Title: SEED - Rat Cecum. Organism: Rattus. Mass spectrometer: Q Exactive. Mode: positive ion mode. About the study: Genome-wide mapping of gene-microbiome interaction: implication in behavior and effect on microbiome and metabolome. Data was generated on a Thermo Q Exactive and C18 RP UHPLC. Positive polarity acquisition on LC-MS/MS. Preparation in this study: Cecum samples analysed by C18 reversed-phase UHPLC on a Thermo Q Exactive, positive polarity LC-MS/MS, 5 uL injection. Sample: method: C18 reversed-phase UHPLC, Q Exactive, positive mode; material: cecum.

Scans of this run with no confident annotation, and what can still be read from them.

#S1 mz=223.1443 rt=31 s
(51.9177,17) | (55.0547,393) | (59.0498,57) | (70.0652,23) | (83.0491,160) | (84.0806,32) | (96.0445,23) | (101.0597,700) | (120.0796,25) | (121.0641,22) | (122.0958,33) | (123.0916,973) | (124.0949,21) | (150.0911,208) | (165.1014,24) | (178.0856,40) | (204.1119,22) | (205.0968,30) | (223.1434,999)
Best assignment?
Best ion formula, uncertain: C12H19N2O2+. (p = 0.84)

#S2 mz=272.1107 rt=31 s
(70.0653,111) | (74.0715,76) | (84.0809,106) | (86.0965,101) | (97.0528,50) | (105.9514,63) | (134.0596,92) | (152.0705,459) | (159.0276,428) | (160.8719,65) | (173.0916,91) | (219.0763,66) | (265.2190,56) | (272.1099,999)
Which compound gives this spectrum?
Best ion formula, uncertain: C10H19NNaO6+. This ion alone may not settle the call. (p = 0.65)

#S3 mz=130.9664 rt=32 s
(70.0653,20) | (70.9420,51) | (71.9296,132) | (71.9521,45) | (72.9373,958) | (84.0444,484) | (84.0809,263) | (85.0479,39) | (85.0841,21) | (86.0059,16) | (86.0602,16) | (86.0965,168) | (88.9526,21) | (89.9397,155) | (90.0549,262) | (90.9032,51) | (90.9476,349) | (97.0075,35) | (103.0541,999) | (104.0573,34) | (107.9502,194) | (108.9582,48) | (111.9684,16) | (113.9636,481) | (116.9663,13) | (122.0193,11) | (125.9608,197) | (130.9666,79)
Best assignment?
Likely iron adduct ion: FeC2H5NO2+. (p = 0.97)

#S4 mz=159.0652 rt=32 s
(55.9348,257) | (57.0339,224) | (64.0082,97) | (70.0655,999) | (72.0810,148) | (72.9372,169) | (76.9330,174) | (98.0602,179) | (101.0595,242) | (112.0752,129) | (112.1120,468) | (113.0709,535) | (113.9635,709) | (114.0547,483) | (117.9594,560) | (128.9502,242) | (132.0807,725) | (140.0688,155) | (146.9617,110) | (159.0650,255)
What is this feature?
Small ions: 114.0547 C5H8NO2+, 113.0709 C5H9N2O+, 101.0595 C5H9O2+, 98.0602 C5H8NO+, 57.0339 C3H5O+.

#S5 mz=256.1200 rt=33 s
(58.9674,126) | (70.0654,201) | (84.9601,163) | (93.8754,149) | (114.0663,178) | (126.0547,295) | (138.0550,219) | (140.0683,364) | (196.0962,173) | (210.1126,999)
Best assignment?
Small ions: 114.0663 C4H8N3O+, 70.0654 C4H8N+. Possible markers: 70.0654 (proline immonium).

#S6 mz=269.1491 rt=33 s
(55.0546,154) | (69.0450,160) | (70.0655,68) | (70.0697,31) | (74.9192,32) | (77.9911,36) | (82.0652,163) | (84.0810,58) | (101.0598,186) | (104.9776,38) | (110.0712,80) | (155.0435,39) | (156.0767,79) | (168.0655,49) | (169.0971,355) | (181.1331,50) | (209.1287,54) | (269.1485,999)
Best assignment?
Best ion formula, uncertain: C13H21N2O4+. This ion alone may not settle the call. (p = 0.80)

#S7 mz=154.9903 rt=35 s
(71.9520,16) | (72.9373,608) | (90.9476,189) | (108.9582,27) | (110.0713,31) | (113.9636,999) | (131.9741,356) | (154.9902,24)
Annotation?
Likely inorganic or metal-containing ion. (p = 0.80)

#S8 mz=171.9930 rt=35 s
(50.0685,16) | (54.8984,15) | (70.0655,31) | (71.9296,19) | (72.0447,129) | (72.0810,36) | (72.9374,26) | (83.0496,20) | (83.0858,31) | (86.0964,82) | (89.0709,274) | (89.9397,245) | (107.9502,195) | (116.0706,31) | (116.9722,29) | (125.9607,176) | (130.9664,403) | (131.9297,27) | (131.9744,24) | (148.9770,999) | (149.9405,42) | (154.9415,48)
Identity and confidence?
Likely inorganic or metal-containing ion. (p = 0.80)

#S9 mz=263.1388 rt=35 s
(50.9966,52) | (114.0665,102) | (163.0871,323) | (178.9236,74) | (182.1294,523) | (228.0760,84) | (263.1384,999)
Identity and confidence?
Composition C14H19N2O3+; not identified further. A better scan would help confirm this. (p = 0.95)

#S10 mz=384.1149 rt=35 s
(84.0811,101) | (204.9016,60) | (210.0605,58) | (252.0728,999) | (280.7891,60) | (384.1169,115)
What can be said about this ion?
[M+H]+ of C14H17N5O8, probably S-N6-succinyladenosine, O=C(O)CC(Nc1ncnc2c1ncn2C1OC(CO)C(O)C1O)C(=O)O. (p = 0.77).
Ranked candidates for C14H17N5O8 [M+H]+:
  S-N6-succinyladenosine, O=C(O)CC(Nc1ncnc2c1ncn2C1OC(CO)C(O)C1O)C(=O)O 0.77
  other 0.23

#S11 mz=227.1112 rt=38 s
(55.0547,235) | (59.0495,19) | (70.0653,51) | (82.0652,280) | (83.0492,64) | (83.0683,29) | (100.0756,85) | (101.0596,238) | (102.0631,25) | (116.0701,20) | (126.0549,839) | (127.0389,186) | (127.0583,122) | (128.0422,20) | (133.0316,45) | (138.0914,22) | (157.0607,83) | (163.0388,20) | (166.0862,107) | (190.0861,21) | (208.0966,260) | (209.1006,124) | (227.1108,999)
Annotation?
Composition C11H16NO4+; not identified further. What was isolated is the M+1 isotope of that ion. (p = 0.95)

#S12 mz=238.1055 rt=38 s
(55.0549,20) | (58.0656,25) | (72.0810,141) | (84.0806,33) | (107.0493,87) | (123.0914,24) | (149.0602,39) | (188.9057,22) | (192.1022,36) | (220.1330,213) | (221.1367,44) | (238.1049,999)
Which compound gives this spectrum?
Best ion formula, uncertain: C10H17NNaO4+. This ion alone may not settle the call.

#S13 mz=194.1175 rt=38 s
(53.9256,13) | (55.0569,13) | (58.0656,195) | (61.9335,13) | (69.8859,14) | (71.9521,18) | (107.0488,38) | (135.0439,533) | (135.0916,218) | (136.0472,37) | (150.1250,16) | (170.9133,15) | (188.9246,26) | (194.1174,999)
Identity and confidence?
C11H16NO2+; most likely C11H15NO2 as [M+H]+. No structure assigned. A better scan would help confirm this. (p = 0.90)

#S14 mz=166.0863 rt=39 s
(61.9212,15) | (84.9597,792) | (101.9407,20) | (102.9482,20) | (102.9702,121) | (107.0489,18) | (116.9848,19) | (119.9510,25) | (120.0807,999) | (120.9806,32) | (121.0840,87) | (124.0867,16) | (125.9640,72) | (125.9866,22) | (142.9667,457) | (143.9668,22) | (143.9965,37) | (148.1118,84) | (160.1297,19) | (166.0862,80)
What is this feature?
[M+H]+ of C9H11NO2, probably Phenylalanine, NC(Cc1ccccc1)C(=O)O. Some main peaks are unassigned, so the spectrum may be mixed.

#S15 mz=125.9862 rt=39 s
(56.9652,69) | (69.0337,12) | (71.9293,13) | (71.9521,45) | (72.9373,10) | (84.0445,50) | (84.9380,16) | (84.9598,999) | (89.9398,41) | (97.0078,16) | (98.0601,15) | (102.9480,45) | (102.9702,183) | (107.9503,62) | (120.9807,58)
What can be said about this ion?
Likely inorganic or metal-containing ion. (p = 0.80)

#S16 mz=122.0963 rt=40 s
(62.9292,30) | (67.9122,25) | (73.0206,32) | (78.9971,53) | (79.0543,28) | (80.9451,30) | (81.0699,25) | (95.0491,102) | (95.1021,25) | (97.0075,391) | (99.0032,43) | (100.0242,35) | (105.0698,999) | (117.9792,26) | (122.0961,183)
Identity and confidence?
Composition C8H12N+; not identified further. Class: Benzene and substituted derivatives. A better scan would help confirm this. (p = 0.98)

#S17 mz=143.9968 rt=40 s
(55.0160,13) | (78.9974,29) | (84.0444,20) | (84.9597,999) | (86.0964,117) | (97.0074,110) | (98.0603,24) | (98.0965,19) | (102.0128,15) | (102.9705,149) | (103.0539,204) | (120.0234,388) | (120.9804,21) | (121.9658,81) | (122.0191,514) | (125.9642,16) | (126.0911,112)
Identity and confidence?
Likely inorganic or metal-containing ion. A better scan would help confirm this. (p = 0.78)

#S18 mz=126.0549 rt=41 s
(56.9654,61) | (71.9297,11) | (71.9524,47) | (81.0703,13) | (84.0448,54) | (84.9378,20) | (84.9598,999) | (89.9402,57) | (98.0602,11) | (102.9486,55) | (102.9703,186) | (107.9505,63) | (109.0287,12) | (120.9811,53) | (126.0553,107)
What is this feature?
Composition C6H8NO2+; not identified further. A better scan would help confirm this. Some main peaks are unassigned, so the spectrum may be mixed.

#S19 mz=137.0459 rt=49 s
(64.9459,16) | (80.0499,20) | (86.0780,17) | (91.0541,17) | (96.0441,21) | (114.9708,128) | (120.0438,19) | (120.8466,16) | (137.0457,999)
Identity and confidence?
Best ion formula, uncertain: C5H5N4O+.
